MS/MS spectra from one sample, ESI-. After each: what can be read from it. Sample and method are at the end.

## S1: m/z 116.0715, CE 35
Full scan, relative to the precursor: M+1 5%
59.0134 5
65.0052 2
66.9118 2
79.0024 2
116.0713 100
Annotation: Likely formula C5H11NO2 ([M-H]-, ion C5H10NO2-). tR 5.5 min.

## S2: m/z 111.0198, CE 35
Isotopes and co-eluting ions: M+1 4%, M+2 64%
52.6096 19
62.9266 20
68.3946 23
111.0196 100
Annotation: Ion formula probably C4H3N2O2-. This scan alone may not settle the call. tR 5.5 min.

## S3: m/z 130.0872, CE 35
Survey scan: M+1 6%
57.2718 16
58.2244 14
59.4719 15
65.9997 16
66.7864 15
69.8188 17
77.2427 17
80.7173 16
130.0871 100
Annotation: Ion formula probably C6H12NO2-. This scan alone may not settle the call. tR 5.4 min.

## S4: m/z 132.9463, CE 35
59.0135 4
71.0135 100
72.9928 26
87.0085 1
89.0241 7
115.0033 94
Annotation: No confident match or formula. The spectrum may be mixed. tR 5.5 min.

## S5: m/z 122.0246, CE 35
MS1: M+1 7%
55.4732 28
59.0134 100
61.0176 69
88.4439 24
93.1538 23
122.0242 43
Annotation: Ion formula probably C6H4NO2-. This scan alone may not settle the call. tR 5.5 min.

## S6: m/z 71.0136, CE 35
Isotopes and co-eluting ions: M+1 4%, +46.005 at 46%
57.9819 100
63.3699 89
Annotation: Ion formula probably C3H3O2-. Possibly formed in the source. Much of the strong signal is not assigned to this ion. tR 5.5 min.

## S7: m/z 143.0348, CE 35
52.4457 1
59.0135 100 C2H3O2- (loss of C4H4O2)
70.5577 1
96.1642 1
103.5936 1
Annotation: Composition C6H7O4-; not identified further. Another ion of the same compound would help confirm this. Confidence 0.98. The spectrum may be mixed. tR 5.5 min.

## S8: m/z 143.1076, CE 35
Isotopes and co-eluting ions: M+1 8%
59.0135 100 C2H3O2- (loss of C6H12)
89.6162 1
143.1073 18 C8H15O2- (precursor)
Annotation: Likely formula C8H16O2 ([M-H]-, ion C8H15O2-). This scan alone may not settle the call. Confidence 0.81. tR 5.5 min.
Candidates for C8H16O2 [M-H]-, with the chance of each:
- Hexyl acetate, CCCCCCOC(C)=O, p=0.22
- other, p=0.78

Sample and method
Species: Vibrio cholerae
MS platform: Thermo Fusion Orbitrap
Material: bacterial cells
Strain: N16961 background
Method: hilic neg
Run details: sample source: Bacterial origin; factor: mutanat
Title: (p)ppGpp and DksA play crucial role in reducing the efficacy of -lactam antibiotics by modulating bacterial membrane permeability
